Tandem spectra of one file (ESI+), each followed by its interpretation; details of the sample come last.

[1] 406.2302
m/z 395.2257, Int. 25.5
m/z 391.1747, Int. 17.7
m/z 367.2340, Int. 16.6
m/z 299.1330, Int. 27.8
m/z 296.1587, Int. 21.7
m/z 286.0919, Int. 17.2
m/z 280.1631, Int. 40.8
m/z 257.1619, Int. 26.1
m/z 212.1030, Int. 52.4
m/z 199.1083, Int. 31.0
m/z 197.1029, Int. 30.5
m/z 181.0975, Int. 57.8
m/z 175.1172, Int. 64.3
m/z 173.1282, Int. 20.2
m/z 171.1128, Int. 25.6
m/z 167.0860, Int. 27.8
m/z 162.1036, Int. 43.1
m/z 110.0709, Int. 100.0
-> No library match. Formula: undetermined. By mass alone: 110.0709 C5H8N3+. Eluted at 2.7 min.

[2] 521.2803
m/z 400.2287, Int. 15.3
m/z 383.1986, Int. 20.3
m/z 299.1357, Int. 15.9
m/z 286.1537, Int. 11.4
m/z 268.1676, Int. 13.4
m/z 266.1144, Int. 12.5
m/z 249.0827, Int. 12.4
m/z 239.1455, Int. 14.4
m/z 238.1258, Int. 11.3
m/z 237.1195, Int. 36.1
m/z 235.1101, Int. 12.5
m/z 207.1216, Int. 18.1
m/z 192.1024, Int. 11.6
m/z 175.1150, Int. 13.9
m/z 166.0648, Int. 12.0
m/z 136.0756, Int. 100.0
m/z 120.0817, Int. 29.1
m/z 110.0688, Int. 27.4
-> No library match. Formula: undetermined. Eluted at 2.9 min.

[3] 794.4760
m/z 794.4765, Int. 81.4 = precursor
m/z 584.3430, Int. 5.5
m/z 472.2605, Int. 24.9
m/z 471.2557, Int. 100.0 = C20H35N6O7+
m/z 467.2558, Int. 4.8
m/z 454.2272, Int. 12.6
m/z 421.2868, Int. 5.4
m/z 357.1880, Int. 5.4
m/z 355.1820, Int. 7.3
m/z 354.1757, Int. 28.5
m/z 257.1233, Int. 7.0
m/z 246.1435, Int. 19.2
m/z 229.1172, Int. 7.2
m/z 228.1336, Int. 7.7 = C10H18N3O3+
m/z 226.1172, Int. 39.0
m/z 211.1440, Int. 16.3 = C11H19N2O2+
m/z 198.1236, Int. 8.0 = C9H16N3O2+
m/z 183.1492, Int. 10.3
-> Tentative composition C37H64N9O10+. A better scan would help confirm this. Eluted at 3.4 min.
Structure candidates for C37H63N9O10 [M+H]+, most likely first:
  CCC(C)C(NC(=O)C1CCCN1C(=O)C(CC(C)C)NC(=O)C(N)C(C)C)C(=O)N1CCCC1C(=O)NC(CCC(N)=O)C(=O)NC(CCC(N)=O)C(=O)O (0.17)
  none of these (0.83)

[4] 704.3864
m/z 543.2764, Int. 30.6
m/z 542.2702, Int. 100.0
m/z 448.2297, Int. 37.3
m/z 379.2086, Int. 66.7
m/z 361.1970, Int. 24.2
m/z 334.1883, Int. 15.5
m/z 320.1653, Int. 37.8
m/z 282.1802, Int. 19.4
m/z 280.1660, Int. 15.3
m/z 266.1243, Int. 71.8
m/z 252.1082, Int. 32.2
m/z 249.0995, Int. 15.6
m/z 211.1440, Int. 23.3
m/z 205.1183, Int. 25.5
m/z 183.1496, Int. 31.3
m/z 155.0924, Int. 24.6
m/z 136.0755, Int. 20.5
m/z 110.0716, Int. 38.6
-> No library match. Formula: undetermined. By mass alone: 155.0924 C6H11N4O+. Eluted at 3.6 min.

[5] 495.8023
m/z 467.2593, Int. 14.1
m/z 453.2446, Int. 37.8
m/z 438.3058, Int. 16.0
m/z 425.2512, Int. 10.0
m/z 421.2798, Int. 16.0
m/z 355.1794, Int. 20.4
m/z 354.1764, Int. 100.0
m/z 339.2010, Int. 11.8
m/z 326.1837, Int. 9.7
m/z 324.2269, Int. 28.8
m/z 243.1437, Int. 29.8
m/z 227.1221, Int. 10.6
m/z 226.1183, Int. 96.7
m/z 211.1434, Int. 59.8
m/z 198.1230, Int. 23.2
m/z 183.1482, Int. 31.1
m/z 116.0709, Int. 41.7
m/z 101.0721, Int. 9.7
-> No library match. Formula: undetermined. By mass alone: 116.0709 C5H10NO2+. Eluted at 3.7 min.

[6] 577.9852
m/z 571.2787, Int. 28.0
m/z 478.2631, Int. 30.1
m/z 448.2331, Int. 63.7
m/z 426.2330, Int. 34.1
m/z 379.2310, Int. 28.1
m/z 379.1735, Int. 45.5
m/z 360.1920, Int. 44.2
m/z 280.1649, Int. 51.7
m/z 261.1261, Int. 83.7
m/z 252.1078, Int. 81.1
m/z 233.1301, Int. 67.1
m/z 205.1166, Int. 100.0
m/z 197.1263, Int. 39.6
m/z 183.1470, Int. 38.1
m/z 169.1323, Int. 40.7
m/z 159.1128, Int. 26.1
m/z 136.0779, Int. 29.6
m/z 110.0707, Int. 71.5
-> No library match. Formula: undetermined. By mass alone: 159.1128 C7H15N2O2+, 110.0707 C5H8N3+. Eluted at 3.7 min.

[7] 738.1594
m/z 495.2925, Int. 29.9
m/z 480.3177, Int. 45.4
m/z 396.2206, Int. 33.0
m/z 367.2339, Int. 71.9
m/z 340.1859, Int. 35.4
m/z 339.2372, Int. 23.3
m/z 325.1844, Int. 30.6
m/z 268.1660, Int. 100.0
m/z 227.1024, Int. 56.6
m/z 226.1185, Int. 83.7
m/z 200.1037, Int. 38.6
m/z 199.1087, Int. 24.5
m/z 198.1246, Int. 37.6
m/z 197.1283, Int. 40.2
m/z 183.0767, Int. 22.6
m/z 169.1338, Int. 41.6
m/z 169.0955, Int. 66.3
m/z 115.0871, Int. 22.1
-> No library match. Formula: undetermined. By mass alone: 169.1338 C9H17N2O+, 115.0871 C5H11N2O+. Eluted at 3.7 min.

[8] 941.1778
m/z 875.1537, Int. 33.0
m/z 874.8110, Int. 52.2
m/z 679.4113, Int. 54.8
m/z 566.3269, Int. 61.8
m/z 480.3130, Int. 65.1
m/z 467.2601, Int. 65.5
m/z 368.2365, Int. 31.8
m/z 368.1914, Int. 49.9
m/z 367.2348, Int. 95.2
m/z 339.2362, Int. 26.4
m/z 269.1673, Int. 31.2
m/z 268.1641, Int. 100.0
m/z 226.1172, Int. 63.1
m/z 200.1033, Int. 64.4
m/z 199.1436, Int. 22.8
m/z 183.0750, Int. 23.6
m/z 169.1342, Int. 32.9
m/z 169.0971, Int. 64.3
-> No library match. Formula: undetermined. By mass alone: 169.1342 C9H17N2O+. Eluted at 3.9 min.

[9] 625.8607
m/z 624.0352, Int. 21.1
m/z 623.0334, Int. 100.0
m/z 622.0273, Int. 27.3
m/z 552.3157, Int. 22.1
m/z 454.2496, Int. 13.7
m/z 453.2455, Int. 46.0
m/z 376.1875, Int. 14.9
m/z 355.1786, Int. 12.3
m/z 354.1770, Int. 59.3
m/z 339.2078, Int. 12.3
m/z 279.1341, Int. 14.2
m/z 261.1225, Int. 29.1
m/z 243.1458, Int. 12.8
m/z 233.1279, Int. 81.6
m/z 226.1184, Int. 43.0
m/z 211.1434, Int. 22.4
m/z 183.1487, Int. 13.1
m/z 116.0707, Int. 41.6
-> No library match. Formula: undetermined. By mass alone: 116.0707 C5H10NO2+. Eluted at 3.9 min.

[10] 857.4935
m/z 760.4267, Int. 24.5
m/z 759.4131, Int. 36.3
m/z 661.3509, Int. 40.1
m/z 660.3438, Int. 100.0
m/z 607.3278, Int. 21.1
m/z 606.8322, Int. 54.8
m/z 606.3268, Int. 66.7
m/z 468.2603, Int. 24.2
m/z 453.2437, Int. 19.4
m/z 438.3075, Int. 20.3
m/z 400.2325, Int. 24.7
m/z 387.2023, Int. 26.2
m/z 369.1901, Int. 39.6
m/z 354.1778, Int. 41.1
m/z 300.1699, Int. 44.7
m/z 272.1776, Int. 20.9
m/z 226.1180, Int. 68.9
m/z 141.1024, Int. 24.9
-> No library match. Formula: undetermined. By mass alone: 141.1024 C7H13N2O+. Eluted at 4.0 min.

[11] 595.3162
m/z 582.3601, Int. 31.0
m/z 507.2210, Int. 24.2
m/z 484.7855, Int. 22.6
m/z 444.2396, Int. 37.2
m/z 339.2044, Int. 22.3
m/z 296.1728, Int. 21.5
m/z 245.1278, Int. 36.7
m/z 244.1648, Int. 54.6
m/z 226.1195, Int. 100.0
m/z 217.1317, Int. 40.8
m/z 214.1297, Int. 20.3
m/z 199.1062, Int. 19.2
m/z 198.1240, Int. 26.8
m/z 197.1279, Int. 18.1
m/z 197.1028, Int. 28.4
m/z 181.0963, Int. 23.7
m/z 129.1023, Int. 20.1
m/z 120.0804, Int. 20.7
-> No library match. Formula: undetermined. By mass alone: 129.1023 C6H13N2O+, 120.0804 C8H10N+. Eluted at 4.0 min.

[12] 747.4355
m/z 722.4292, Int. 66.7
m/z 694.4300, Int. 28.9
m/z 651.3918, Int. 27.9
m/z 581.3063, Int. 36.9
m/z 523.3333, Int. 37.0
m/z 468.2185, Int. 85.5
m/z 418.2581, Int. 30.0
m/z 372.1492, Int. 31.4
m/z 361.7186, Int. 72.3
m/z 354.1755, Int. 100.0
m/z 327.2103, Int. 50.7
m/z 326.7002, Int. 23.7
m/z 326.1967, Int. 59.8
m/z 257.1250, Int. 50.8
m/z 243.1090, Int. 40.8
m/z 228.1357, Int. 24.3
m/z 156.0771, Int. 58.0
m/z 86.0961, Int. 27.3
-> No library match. Formula: undetermined. By mass alone: 86.0961 C5H12N+. Eluted at 4.1 min.

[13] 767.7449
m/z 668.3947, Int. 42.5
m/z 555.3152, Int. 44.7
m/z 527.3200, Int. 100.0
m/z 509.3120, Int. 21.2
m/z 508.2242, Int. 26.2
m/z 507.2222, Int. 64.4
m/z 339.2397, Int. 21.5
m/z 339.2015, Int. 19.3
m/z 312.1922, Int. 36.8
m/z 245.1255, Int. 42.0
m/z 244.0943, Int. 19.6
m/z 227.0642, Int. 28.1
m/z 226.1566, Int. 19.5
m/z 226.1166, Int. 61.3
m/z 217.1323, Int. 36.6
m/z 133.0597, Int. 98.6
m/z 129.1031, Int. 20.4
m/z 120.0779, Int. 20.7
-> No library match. Formula: undetermined. Eluted at 4.2 min.

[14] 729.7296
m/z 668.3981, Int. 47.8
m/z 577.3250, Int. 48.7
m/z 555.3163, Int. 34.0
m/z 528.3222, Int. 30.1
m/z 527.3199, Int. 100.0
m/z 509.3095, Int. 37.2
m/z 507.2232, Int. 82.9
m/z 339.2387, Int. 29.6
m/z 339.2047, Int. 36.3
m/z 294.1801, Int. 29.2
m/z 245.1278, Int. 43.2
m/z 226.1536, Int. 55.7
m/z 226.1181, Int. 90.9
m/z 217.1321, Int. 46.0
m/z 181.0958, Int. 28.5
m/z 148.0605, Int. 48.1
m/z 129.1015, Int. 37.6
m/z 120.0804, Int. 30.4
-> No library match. Formula: undetermined. By mass alone: 120.0804 C8H10N+. Eluted at 4.2 min.

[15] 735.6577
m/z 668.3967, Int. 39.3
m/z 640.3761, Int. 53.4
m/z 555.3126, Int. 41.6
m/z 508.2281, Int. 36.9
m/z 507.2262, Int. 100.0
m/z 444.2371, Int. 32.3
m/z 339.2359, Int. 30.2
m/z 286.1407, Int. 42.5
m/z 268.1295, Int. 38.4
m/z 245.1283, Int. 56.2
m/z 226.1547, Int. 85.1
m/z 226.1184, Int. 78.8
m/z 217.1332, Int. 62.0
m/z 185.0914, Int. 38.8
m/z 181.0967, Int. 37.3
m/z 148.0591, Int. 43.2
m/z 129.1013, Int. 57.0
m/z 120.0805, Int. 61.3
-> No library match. Formula: undetermined. By mass alone: 120.0805 C8H10N+. Eluted at 4.3 min.

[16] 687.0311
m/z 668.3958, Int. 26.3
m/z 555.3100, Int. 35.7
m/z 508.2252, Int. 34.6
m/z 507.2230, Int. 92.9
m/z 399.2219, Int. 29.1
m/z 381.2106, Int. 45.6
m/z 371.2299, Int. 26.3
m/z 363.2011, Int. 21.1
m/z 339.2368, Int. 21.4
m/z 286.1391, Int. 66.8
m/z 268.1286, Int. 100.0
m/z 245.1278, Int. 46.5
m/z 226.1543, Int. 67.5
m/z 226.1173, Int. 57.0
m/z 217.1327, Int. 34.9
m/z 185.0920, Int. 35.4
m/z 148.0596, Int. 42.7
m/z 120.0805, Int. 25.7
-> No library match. Formula: undetermined. By mass alone: 120.0805 C8H10N+. Eluted at 4.4 min.

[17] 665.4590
m/z 665.4584, Int. 36.1 = precursor
m/z 552.3777, Int. 5.3
m/z 534.3626, Int. 6.0 = C28H48N5O5+
m/z 455.3244, Int. 7.5
m/z 422.2829, Int. 3.8
m/z 421.2795, Int. 9.6 = C22H37N4O4+
m/z 343.2410, Int. 12.6
m/z 342.2375, Int. 82.3
m/z 325.2310, Int. 3.3
m/z 324.2266, Int. 14.5
m/z 308.1962, Int. 4.1 = C16H26N3O3+
m/z 306.2167, Int. 6.9 = C17H28N3O2+
m/z 245.1853, Int. 16.3 = C12H25N2O3+
m/z 212.1456, Int. 10.9
m/z 211.1439, Int. 100.0 = C11H19N2O2+
m/z 184.1525, Int. 7.6
m/z 183.1484, Int. 66.5
-> Likely formula C34H60N6O7 ([M+H]+, ion C34H61N6O7+). Eluted at 4.4 min.

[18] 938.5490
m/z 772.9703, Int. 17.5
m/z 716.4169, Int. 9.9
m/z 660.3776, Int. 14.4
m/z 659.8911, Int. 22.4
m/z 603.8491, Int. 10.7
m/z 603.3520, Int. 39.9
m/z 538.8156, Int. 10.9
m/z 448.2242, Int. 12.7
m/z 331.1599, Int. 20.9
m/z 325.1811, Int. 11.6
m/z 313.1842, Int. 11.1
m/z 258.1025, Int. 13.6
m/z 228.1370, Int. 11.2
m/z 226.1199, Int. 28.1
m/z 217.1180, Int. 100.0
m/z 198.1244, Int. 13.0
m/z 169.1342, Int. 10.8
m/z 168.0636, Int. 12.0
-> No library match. Formula: undetermined. By mass alone: 169.1342 C9H17N2O+. Eluted at 4.5 min.

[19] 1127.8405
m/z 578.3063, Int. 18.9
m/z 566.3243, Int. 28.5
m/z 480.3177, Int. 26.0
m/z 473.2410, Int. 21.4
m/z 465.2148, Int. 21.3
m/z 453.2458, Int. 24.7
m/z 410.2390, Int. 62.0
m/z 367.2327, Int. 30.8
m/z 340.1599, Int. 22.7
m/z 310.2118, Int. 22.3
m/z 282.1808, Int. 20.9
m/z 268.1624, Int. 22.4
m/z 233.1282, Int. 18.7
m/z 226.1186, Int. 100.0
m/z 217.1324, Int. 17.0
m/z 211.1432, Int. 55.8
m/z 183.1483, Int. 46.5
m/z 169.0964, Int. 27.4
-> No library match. Formula: undetermined. Eluted at 4.7 min.

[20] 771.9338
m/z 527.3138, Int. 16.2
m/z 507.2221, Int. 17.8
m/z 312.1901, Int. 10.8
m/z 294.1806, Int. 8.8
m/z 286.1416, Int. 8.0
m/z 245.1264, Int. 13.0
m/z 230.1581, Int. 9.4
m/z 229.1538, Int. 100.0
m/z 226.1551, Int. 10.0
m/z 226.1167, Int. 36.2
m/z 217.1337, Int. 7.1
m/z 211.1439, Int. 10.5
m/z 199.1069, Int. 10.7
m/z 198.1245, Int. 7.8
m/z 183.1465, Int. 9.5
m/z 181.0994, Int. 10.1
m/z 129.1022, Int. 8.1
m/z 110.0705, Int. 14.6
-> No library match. Formula: undetermined. By mass alone: 129.1022 C6H13N2O+, 110.0705 C5H8N3+. Eluted at 4.8 min.

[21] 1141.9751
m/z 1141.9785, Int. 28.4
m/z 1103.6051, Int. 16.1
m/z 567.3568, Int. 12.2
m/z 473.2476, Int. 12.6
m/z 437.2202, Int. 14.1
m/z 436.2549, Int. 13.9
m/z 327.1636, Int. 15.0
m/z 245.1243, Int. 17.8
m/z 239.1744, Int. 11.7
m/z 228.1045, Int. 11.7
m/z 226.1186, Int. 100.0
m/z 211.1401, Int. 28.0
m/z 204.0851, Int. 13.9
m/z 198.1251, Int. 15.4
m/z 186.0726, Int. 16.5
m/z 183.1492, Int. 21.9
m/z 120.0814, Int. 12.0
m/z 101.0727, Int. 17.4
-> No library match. Formula: undetermined. By mass alone: 120.0814 C8H10N+. Eluted at 4.9 min.

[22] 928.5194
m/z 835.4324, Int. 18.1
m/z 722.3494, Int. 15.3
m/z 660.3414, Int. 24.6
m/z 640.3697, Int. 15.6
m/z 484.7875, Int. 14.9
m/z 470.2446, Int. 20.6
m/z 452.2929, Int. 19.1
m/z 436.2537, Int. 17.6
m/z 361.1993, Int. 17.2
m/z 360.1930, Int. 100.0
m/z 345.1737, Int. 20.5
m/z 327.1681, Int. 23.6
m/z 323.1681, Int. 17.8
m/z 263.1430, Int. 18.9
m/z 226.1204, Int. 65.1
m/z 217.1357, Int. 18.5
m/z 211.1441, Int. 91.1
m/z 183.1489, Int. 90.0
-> Likely Nystatin, CC1C=CC=CCCC=CC=CC=CC=CC(OC2OC(C)C(O)C(N)C2O)CC2OC(O)(CC(O)C(O)CCC(O)CC(O)CC(O)CC(=O)OC(C)C(C)C1O)CC(O)C2C(=O)O or a close isomer (C47H75NO17, [M+H]+). What was isolated is the M+2 isotope of that ion. Eluted at 4.9 min.

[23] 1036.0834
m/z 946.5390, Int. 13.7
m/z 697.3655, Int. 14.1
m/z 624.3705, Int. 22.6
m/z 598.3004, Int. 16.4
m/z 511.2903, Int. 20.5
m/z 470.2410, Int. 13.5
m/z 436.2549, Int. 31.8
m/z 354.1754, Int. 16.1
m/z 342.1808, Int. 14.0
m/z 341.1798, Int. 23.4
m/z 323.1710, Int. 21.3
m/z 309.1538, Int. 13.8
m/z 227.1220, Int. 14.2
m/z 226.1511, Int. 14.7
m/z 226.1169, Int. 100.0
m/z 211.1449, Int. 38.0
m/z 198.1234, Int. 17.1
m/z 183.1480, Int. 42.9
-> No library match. Formula: undetermined. Eluted at 5.0 min.

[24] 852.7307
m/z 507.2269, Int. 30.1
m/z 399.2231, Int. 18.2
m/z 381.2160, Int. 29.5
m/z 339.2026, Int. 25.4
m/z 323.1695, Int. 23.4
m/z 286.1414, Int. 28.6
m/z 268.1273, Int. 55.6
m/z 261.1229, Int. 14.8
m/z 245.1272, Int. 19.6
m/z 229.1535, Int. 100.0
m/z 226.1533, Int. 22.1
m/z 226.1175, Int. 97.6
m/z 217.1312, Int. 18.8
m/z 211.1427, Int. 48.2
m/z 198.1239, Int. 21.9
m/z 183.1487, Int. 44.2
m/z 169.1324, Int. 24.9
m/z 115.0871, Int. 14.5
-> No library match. Formula: undetermined. By mass alone: 115.0871 C5H11N2O+. Eluted at 5.1 min.

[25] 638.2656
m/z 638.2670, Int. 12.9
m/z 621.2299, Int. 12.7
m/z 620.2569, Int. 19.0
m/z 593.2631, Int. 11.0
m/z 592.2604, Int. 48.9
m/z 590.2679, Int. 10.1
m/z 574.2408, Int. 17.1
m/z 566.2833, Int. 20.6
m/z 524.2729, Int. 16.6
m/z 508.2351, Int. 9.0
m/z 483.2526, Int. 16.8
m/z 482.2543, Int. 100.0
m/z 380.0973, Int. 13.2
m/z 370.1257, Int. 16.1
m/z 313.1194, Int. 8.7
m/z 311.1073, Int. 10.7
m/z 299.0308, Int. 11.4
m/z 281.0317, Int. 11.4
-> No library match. Formula: undetermined. Neutral losses: H2O to 620.2569, CH2O2 to 592.2604. Eluted at 5.7 min.

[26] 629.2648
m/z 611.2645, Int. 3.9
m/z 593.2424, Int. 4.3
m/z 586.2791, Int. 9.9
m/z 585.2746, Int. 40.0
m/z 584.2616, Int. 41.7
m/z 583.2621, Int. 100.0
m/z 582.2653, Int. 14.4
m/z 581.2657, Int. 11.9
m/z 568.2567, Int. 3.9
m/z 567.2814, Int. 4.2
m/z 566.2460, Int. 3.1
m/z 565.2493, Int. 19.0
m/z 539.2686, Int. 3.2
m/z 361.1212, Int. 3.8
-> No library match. Formula: undetermined. Neutral losses: CO2 to 585.2746, CH2O2 + H2O to 565.2493. Eluted at 6.0 min.

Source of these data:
Species: Homo sapiens
Instrument: maXis
Run details: method: positive ESI, C18 RP-UPLC, maXis Impact, 5 uL injection; extract: methanol-water (4:1); material: breast milk; clinical group: healthy
